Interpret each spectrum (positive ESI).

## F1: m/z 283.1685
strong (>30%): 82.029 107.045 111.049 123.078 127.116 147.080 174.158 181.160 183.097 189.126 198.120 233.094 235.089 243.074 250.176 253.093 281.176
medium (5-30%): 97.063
Best ion formula, uncertain: C19H23O2+. This scan alone may not settle the call. Some main peaks are unassigned, so the spectrum may be mixed. RT = 3.7 min

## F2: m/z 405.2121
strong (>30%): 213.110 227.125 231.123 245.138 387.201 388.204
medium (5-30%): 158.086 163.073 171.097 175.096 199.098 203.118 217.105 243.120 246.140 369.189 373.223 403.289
Ion formula C19H33O9+; adduct and structure open. This scan alone may not settle the call. RT = 4.0 min

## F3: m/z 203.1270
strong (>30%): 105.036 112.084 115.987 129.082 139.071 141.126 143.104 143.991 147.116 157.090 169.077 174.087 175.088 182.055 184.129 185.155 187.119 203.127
Ion formula C10H19O4+; adduct and structure open. This scan alone may not settle the call. Some main peaks are unassigned, so the spectrum may be mixed. RT = 3.9 min

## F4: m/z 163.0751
strong (>30%): 105.033 [C7H5O+] 163.075 [C10H11O2+ (precursor)]
medium (5-30%): 106.035
weak (<5%): 91.051 91.064 99.077 104.906 105.074 107.049 117.070 118.045 119.004 125.989 131.050 145.059 146.064 160.064 161.076
Ion formula C10H11O2+; adduct and structure open. This scan alone may not settle the call. RT = 4.0 min.
Chance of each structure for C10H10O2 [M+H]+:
26% Benzoylacetone, CC(=O)CC(=O)c1ccccc1
13% Allyl benzoate, C=CCOC(=O)c1ccccc1
61% something else

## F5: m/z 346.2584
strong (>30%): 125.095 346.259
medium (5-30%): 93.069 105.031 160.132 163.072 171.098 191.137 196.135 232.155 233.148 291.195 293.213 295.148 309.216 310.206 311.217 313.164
Best ion formula, uncertain: C18H36NO5+. This scan alone may not settle the call. RT = 3.7 min

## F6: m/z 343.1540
strong (>30%): 105.033 [C7H5O+] 163.075 [C10H11O2+]
medium (5-30%): 99.044 [C5H7O2+] 106.035 123.077 164.077 181.048 [C9H9O4+] 183.106 207.135 209.156 210.112 225.145 228.175 236.169 307.224 309.202 325.160 343.155 [C20H23O5+ (precursor)]
Likely Di(propylene glycol) dibenzoate, CC(COCC(C)OC(=O)c1ccccc1)OC(=O)c1ccccc1 or a close isomer (C20H22O5, [M+H]+). Likely class: Benzene and substituted derivatives. RT = 3.8 min.
Chance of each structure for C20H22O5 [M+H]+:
43% Di(propylene glycol) dibenzoate, CC(COCC(C)OC(=O)c1ccccc1)OC(=O)c1ccccc1
7% 2-(2-benzoyloxypropoxy)propyl benzoate, CC(COC(=O)c1ccccc1)OCC(C)OC(=O)c1ccccc1
5% 3-(3-benzoyloxypropoxy)propyl benzoate, O=C(OCCCOCCCOC(=O)c1ccccc1)c1ccccc1
45% something else

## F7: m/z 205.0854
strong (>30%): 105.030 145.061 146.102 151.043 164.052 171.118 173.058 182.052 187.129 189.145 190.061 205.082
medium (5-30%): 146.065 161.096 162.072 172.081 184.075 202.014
Ion formula C12H13O3+; adduct and structure open. May be an in-source fragment. Some main peaks are unassigned, so the spectrum may be mixed. RT = 3.7 min

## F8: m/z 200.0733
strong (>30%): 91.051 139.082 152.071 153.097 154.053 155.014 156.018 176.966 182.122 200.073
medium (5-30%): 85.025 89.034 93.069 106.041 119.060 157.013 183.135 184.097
Ion formula C9H14NO2S+; adduct and structure open. This scan alone may not settle the call. Some main peaks are unassigned, so the spectrum may be mixed. RT = 3.9 min

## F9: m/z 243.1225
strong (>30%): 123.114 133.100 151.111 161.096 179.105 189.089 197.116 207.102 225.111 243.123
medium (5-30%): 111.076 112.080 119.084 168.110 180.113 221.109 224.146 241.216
Best ion formula, uncertain: C12H19O5+. RT = 3.6 min

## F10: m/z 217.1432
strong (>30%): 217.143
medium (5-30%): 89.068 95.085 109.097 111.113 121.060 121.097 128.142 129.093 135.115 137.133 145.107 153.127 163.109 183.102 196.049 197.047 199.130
Ion formula C11H21O4+; adduct and structure open. RT = 4.0 min

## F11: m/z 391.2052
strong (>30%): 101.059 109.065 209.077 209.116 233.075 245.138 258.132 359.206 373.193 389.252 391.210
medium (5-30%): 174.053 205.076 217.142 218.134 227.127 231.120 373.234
Precursor loses H2O to 373.193. No formula scored well. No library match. RT = 3.7 min

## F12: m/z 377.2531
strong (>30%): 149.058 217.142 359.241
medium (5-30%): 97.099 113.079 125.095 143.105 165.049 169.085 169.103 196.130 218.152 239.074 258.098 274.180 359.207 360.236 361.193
Ion formula C19H37O7+; adduct and structure open. This scan alone may not settle the call. RT = 4.1 min

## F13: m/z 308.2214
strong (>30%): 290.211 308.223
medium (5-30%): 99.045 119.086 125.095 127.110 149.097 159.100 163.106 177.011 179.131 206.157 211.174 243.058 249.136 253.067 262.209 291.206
Best ion formula, uncertain: C18H30NO3+. RT = 3.8 min

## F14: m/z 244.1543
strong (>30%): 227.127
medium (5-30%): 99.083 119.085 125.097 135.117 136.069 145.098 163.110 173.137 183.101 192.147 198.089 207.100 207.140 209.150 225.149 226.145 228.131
Ion formula C12H22NO4+; adduct and structure open. Some main peaks are unassigned, so the spectrum may be mixed. RT = 3.8 min

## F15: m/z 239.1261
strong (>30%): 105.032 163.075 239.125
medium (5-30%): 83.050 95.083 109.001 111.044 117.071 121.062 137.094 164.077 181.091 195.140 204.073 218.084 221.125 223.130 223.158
Ion formula C11H20NaO4+; adduct and structure open. This ion alone may not settle the call. RT = 4.0 min

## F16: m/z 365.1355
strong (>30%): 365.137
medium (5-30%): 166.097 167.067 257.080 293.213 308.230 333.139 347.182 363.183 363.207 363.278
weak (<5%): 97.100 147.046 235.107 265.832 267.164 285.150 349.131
Best ion formula, uncertain: C20H22NaO5+. This scan alone may not settle the call. RT = 3.9 min

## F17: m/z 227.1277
strong (>30%): 227.128 [C12H19O4+ (precursor)]
medium (5-30%): 93.066 135.116 [C10H15+] 145.100 [C11H13+] 149.059 [C9H9O2+] 163.111 [C11H15O+] 181.122 [C11H17O2+] 191.140 209.116 [C12H17O3+] 211.097
weak (<5%): 105.032 [C7H5O+] 105.051 107.049 [C7H7O+] 173.094 208.146 209.151 210.122 211.127
C12H19O4+; most likely C12H18O4 as [M+H]+. No structure assigned. RT = 3.7 min

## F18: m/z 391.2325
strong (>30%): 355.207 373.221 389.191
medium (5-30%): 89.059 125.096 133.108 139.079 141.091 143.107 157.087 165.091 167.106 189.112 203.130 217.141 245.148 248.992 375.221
Ion formula C19H35O8+; adduct and structure open. This scan alone may not settle the call. RT = 4.1 min

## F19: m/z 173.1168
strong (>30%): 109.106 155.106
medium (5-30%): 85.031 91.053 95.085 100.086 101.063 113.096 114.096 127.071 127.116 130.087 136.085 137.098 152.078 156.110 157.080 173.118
Best ion formula, uncertain: C9H17O3+. Some main peaks are unassigned, so the spectrum may be mixed. RT = 3.8 min

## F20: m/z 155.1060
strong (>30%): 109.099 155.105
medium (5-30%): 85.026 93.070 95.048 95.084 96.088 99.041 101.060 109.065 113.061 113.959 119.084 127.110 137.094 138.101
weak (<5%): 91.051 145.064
Best ion formula, uncertain: C9H15O2+. This scan alone may not settle the call. RT = 3.8 min

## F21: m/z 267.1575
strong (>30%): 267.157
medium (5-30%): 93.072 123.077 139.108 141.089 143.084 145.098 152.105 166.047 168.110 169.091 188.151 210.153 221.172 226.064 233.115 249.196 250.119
Best ion formula, uncertain: C15H23O4+. This scan alone may not settle the call. Some main peaks are unassigned, so the spectrum may be mixed. RT = 3.6 min

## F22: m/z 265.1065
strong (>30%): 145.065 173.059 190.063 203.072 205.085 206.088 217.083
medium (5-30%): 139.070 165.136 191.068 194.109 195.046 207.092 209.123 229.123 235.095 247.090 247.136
Best ion formula, uncertain: C14H17O5+. Some main peaks are unassigned, so the spectrum may be mixed. RT = 3.7 min

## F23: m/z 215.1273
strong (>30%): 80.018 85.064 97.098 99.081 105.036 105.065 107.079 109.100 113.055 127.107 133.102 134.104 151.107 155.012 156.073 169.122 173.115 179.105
Precursor loses 2 H2O to 179.105, C2H2O to 173.115, CH2O2 to 169.122. Low-mass fragments fit 109.100 C8H13+, 99.081 C6H11O+. No formula scored well. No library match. RT = 3.9 min

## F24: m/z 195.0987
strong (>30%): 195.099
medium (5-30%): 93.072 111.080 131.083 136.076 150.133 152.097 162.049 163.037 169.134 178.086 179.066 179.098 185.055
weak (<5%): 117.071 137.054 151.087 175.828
Ion formula C9H16NaO3+; adduct and structure open. This ion alone may not settle the call. RT = 3.8 min

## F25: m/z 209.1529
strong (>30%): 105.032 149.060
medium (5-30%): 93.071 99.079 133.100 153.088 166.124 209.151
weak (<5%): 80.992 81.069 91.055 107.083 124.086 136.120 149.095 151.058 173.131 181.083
Ion formula C13H21O2+; adduct and structure open. This scan alone may not settle the call. Some main peaks are unassigned, so the spectrum may be mixed. RT = 3.6 min

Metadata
Organism or sample type: Homo sapiens
Acquired on: maXis
Preparation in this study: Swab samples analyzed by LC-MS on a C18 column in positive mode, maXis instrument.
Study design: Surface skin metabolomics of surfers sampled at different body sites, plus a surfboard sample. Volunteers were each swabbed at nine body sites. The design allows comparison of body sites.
Method: C18 column, positive mode, maXis
Material: skin swab, head
Title: Surferbiome London
Repository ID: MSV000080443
